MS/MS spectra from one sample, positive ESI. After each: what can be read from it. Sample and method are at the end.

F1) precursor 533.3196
126.0205:100 208.0626:63[C13H8N2O+•] 337.2489:49[C19H33N2O3+ (C10H12O4 lost)] 460.2500:45 335.2341:37 147.1159:34[C11H15+] 462.2635:27[C29H36NO4+ (H9NO3 lost)] 480.2707:24[C29H38NO5+ (2 H2O + NH3 lost)] 173.1279:24[C8H17N2O2+] 227.1412:21[C16H19O+] 478.2610:20 355.2596:20[C19H35N2O4+ (C10H10O3 lost)] 209.1307:18[C16H17+] 161.1280:18[C7H17N2O2+] 120.0808:18[C8H10N+] 461.2488:17 319.2380:16[C19H31N2O2+] 225.1616:15 110.0661:15 148.0030:15 207.1199:14 211.1449:14[C11H19N2O2+] 175.1145:14 187.1456:13 145.1001:12[C11H13+] 463.2587:12[C28H35N2O4+ (CH10O3 lost)] 199.1443:12[C10H19N2O2+] 129.1028:11[C6H13N2O+] 159.1126:11[C7H15N2O2+] 169.0997:10[C13H13+] 171.1170:10[C13H15+] 241.1492:10 479.2541:10 127.0227:10 356.2625:9 121.1007:9[C9H13+]
Ion formula probably C29H45N2O7+. A better scan would help confirm this. Estimated probability 0.67. Observed at 4.2 min.

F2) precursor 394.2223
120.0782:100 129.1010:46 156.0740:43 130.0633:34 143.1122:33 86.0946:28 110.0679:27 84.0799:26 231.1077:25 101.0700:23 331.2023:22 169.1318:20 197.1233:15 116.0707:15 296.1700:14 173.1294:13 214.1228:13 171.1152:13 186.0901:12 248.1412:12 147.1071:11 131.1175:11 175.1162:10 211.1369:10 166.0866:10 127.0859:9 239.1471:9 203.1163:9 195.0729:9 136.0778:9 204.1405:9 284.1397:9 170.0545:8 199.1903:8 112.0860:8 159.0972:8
Ion formula probably C21H32NO6+. Much of the strong signal is not assigned to this ion. Observed at 4.2 min.

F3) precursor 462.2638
126.0211:100[C2H8NO3S+] 208.0619:52[C7H14NO4S+] 209.1317:51[C16H17+] 227.1423:49[C16H19O+] 199.1470:45[C15H19+] 213.1620:43[C16H21+] 185.1306:40 159.1151:40 157.1013:38[C12H13+] 145.1013:34[C11H13+] 337.2466:34 147.1173:32[C11H15+] 211.1452:31 319.2421:28[C24H31+ (C2H9NO4S lost)] 187.1477:25[C14H19+] 227.1765:25 119.0884:23[C6H15S+] 133.0991:21 161.1310:21[C12H17+] 171.1164:20[C13H15+] 183.1142:19 462.2646:19[C26H40NO4S+ precursor] 215.1742:19 143.0821:17 121.0999:16[C9H13+] 135.1146:15 255.1711:15 169.1001:15[C13H13+] 107.0851:14[C8H11+] 229.1567:14[C16H21O+] 131.0848:14[C10H11+] 225.1619:13[C17H21+] 241.1963:13[C15H29S+] 175.1462:13 201.1605:13 173.1295:12
Ion formula probably C26H40NO4S+. Estimated probability 0.64. Observed at 4.4 min.

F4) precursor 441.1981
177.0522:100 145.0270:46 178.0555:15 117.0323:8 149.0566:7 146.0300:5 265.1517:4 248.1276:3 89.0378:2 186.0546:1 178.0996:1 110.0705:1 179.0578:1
Ion formula probably C24H29N2O6+. A better scan would help confirm this. Observed at 4.4 min.

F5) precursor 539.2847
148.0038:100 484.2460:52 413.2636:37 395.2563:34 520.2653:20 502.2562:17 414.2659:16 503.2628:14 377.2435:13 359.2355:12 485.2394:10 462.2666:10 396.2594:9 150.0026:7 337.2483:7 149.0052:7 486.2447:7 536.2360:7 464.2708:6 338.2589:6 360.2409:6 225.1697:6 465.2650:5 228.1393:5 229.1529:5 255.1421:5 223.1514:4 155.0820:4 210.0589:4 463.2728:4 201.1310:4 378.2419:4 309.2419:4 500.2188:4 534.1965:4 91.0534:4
Likely Taurocholic acid, CC(CCC(=O)NCCS(=O)(=O)O)C1CCC2C3C(O)CC4CC(O)CCC4(C)C3CC(O)C12C or a close isomer (C26H45NO7S, [M+Na]+). Likely class: Steroids and steroid derivatives. The selected precursor is its M+1 isotope peak. Estimated probability 0.83. Observed at 4.6 min.

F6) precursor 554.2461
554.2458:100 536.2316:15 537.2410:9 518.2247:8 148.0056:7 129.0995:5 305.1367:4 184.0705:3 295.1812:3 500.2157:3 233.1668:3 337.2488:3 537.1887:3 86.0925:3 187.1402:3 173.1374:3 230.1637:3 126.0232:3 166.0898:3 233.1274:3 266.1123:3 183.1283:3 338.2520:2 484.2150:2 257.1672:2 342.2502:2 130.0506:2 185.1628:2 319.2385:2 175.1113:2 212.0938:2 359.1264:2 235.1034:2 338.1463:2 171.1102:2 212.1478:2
Precursor loses 2 H2O to 518.2247, 3 H2O to 500.2157. Tentative formulas, best first: C30H34F2N3O5+, score 0.17. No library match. Observed at 4.6 min.

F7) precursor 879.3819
177.0546:100[C10H9O3+] 615.2318:58 439.1850:49[C24H27N2O6+] 323.0884:20 616.2350:18 440.1898:15 462.2769:13 587.2354:13 178.0596:11 411.1866:8 879.3776:7[C48H55N4O12+ precursor] 617.2526:7[C39H37O7+] 145.0266:6 588.2350:6 341.1140:6[C18H17N2O5+] 463.2686:6 117.0353:5 481.2812:5 480.2694:5 248.1329:4 120.0784:4 412.1957:4[C20H30NO8+] 337.2555:4 538.2889:4 291.1301:4 520.2724:4 265.1553:4 613.2132:4 498.2924:3 876.5201:3 363.2070:3 264.1434:3 266.1574:3 187.1122:3 527.1993:3 464.2756:3
Ion C48H55N4O12+, likely [M+H]+ of C48H54N4O12; structure open. Estimated probability 0.71. Observed at 4.6 min.

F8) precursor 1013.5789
462.2652:100 498.2856:96 480.2785:84 463.2736:21 499.2857:21 516.3027:20 481.2911:18 518.2862:16 517.3018:13 337.2494:12 1011.5779:11 464.2807:10 358.1380:10 669.3709:10 783.4349:9 229.1542:9[C11H21N2O3+] 699.3746:9 853.9431:9 187.1491:8 500.3089:8 482.2666:8[C32H36NO3+] 263.1408:7 520.2670:7 782.4286:7[C41H68NO9S2+] 538.2674:7 155.0829:7 869.7756:7 173.1260:7 203.1363:6 758.4385:6 512.2712:6 204.0887:6 494.2611:6 1010.5895:6 1010.7003:6 425.3016:6
Ion formula probably C52H89N2O13S2+. This ion alone may not settle the call. Estimated probability 0.61. Observed at 4.7 min.

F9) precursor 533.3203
462.2613:100[C29H36NO4+ (H9NO3 lost)] 110.0711:60 345.2232:48 480.2706:47[C29H38NO5+ (2 H2O + NH3 lost)] 223.1544:46[C10H23O5+] 337.2482:42[C19H33N2O3+ (C10H12O4 lost)] 129.1020:40[C6H13N2O+] 226.1138:38 251.1491:38[C11H23O6+] 458.2979:36[C23H42N2O7+•] 463.2715:23[C29H37NO4+•] 120.0801:20[C8H10N+] 346.2201:19[C17H32NO6+ (C12H13NO lost)] 341.2371:18 498.2783:18 481.2825:17[C29H39NO5+•] 86.0944:15 130.0892:15 224.1594:14 379.2043:13 126.0176:12[C5H4NO3+] 479.2771:12[C25H39N2O7+ (C4H6 lost)] 361.1928:11 102.0535:11 477.2851:11[C27H41O7+ (C2H4N2 lost)] 173.1266:10 178.1342:10[C12H18O+•] 381.3203:10 399.3250:10[C27H43O2+ (C2H2N2O5 lost)] 232.1377:9 459.3140:9 101.0705:9[C4H9N2O+] 227.1413:9[C16H19O+] 233.1468:9 136.0744:9[C8H10NO+] 175.1157:9
Ion formula probably C29H45N2O7+. A better scan would help confirm this. Estimated probability 0.67. Observed at 4.8 min.

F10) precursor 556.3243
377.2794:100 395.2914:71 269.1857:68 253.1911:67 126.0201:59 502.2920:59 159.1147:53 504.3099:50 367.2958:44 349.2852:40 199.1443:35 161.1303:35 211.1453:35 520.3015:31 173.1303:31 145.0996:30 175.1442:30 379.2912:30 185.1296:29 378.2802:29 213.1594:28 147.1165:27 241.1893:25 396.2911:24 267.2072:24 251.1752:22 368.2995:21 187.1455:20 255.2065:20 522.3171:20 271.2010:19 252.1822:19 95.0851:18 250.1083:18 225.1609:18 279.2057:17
Precursor loses 2 H2O to 520.3015, 3 H2O to 502.2920. Low-mass fragments fit 147.1165 C11H15+, 95.0851 C7H11+. Tentative formulas, best first: C30H47NNaO7+, score 0.09. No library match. Observed at 4.8 min.

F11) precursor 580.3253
148.0032:100 129.1008:29 544.3044:28 120.0785:25[C6H11NNa+] 542.2869:17 416.2876:14[C24H41NaO4+•] 524.2774:13 126.0202:11 419.2990:11 526.3008:10 146.0595:10[C9H8NO+] 197.1602:9 527.2977:9[C26H48NaO7S+ (C3H3N lost)] 86.0951:8 151.0424:8[C5H11O3S+] 121.1000:8[C9H13+] 545.3096:8 211.1492:7[C11H24NaS+] 104.0534:7[C4H10NS+] 315.1614:7[C16H27O4S+] 110.0677:7 217.1325:7 344.1534:7[C16H26NO5S+] 215.1373:6 564.2960:6[C28H47NNaO7S+ (CH4 lost)] 200.1366:6 543.2831:6 199.1447:6 230.1096:6 578.3207:6 381.2943:6[C21H42NaO4+ (C8H9NO3S lost)] 173.1310:6[C13H17+] 267.1173:6 171.1115:6 186.1156:6 102.0516:6
Ion formula probably C29H51NNaO7S+. A better scan would help confirm this. Estimated probability 0.84. Observed at 4.9 min.

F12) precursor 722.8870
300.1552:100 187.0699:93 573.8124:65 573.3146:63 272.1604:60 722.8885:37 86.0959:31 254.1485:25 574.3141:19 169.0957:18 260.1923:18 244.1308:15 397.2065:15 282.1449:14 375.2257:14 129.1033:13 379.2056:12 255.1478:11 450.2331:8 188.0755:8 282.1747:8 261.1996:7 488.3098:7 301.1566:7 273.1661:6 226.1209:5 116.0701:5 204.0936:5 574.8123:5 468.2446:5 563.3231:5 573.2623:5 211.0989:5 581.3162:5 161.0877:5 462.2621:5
Low-mass fragments fit 116.0701 C5H10NO2+, 86.0959 C5H12N+. Possible markers: 86.0959 (leucine or isoleucine immonium). No confident formula. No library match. Observed at 4.9 min.

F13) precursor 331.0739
228.0465:100[C13H10NOS+ (C3H5NO3 lost)] 182.0601:34[C12H8NO+ (C4H7NO3S lost)] 229.0495:23 194.0631:9[C10H12NOS+ (C6H3NO3 lost)] 195.0662:7 230.0474:5 166.0698:5 149.8362:4 200.0176:3 155.0648:3 194.0303:3 97.0109:3 278.1724:3 142.0803:3 155.0411:3 200.0509:3 63.9066:2 171.9711:2 173.0528:2 129.0714:2 197.0485:2 209.0900:2
Ion formula probably C16H15N2O4S+. Estimated probability 0.64. Observed at 4.9 min.

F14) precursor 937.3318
475.1700:100 299.1380:64[C17H19N2O3+] 476.1722:25 300.1423:13 464.2812:13 477.1812:5 287.1385:4 465.2900:3 761.2827:3 585.2704:2 229.1565:2 476.0955:2 475.0533:2 583.2546:2 522.2875:2 482.3143:1 231.0984:1 465.2283:1 271.1339:1 339.2686:1 762.2999:1 463.1667:1 439.2768:1 257.1826:1 175.1270:1 299.0747:1 584.2577:1 301.1447:1 487.2458:1 464.2043:1 116.0735:1 462.2672:1 238.0853:1 439.1866:1 504.2581:1
[M+H]+ of C45H52N4O18; a weak lead is Bilirubin diglucuronide, C=CC1=C(C)C(=Cc2[nH]c(Cc3[nH]c(C=C4NC(=O)C(C)=C4C=C)c(C)c3CCC(=O)OC3OC(C(=O)O)C(O)C(O)C3O)c(CCC(=O)OC3OC(C(=O)O)C(O)C(O)C3O)c2C)NC1=O or something close to it. Estimated probability 0.52. Observed at 5.0 min.
Chance of each structure for C45H52N4O18 [M+H]+: Bilirubin diglucuronide, C=CC1=C(C)C(=Cc2[nH]c(Cc3[nH]c(C=C4NC(=O)C(C)=C4C=C)c(C)c3CCC(=O)OC3OC(C(=O)O)C(O)C(O)C3O)c(CCC(=O)OC3OC(C(=O)O)C(O)C(O)C3O)c2C)NC1=O: 0.30 | C=CC1=C(C)C(OC(=O)C2OC(O)C(O)C(O)C2O)=NC1=Cc1[nH]c(Cc2[nH]c(C=C3N=C(OC(=O)C4OC(O)C(O)C(O)C4O)C(C=C)=C3C)c(C)c2CCC(=O)O)c(CCC(=O)O)c1C: 0.04 | something else: 0.66

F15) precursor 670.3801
494.3429:100 333.2416:38[C21H33O3+] 495.3490:33 670.3748:30[C34H56NO12+ precursor] 435.2658:9 496.3424:8[C31H46NO4+ (C3H10O8 lost)] 129.0992:6 173.1260:6 464.2797:6 110.0730:6 245.1321:5[C19H17+] 187.1462:5 413.2980:4 102.0560:4 214.1524:4 484.2089:4 144.0662:4[C6H10NO3+] 622.0255:4 623.0280:4 86.0964:4 305.2395:4 342.1904:4 144.0933:4 191.1108:4 464.1997:4 357.2379:4 159.0866:3 175.1407:3 136.0719:3 245.0689:3 85.0192:3 240.1400:3 582.2432:3 175.1209:3 334.2433:3 523.2043:3
Ion formula probably C34H56NO12+. Estimated probability 0.90. Observed at 5.3 min.

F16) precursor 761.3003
299.1381:100[C17H19N2O3+] 475.1693:32[C23H27N2O9+] 300.1429:18 476.1705:9 301.1466:3 184.0788:2 477.1787:2 86.0983:2 136.0762:2 201.1293:2 287.1435:2 110.0754:2 173.1296:2 174.0607:1 129.1022:1 159.0936:1 120.0862:1 233.1306:1 230.1133:1 147.0758:1 233.1612:1 583.2626:1 462.2596:1 229.1076:1 249.1231:1 303.1033:1 584.2577:1 101.0709:1 256.1586:1
[M+H]+ of C39H44N4O12; a weak lead is Bilirubin glucuronide, C=CC1=C(C)C(=Cc2[nH]c(Cc3[nH]c(C=C4NC(=O)C(C)=C4C=C)c(C)c3CCC(=O)O)c(CCC(=O)OC3OC(C(=O)O)C(O)C(O)C3O)c2C)NC1=O or something close to it. Estimated probability 0.52. Observed at 5.4 min.
Chance of each structure for C39H44N4O12 [M+H]+: Bilirubin glucuronide, C=CC1=C(C)C(=Cc2[nH]c(Cc3[nH]c(C=C4NC(=O)C(C)=C4C=C)c(C)c3CCC(=O)O)c(CCC(=O)OC3OC(C(=O)O)C(O)C(O)C3O)c2C)NC1=O: 0.23 | mono(glucosyluronic acid)bilirubin, C=CC1=C(C)C(=Cc2[nH]c(Cc3[nH]c(C=C4NC(=O)C(C)=C4C=C)c(C)c3CCC(=O)OC3OC(C(=O)O)C(O)C(O)C3O)c(CCC(=O)O)c2C)NC1=O: 0.21 | C=CC1=C(C)C(=Cc2[nH]c(Cc3[nH]c(C=C4NC(=O)C(C)=C4C=C)c(C)c3CCC(=O)O)c(CCC(=O)OC3C(O)C(O)OC(C(=O)O)C3O)c2C)NC1=O: 0.03 | C=CC1=C(C)C(=Cc2[nH]c(Cc3[nH]c(C=C4NC(=O)C(C)=C4C=C)c(C)c3CCC(=O)O)c(CCC(=O)OC3C(O)OC(C(=O)O)C(O)C3O)c2C)NC1=O: 0.03 | something else: 0.50

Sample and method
Sample origin: Mus musculus
Acquired on: maXis
Study design: Antibiotic-treated mice were gavaged with individual bile acids (glycocholic, taurocholic, tyrosocholic, or a phenylalanocholic/leucocholic/tyrosocholic mix) or vehicle. Tissues and blood from many body sites were profiled by LC-MS to map bile acid distribution.
Background: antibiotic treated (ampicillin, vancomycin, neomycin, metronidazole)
Health: healthy
Method: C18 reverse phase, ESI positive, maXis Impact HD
Treatment: vehicle gavage
Material: jejunum
Extract: methanol-water (7:3)
Title: Antibiotic Mice All Tissue
Repository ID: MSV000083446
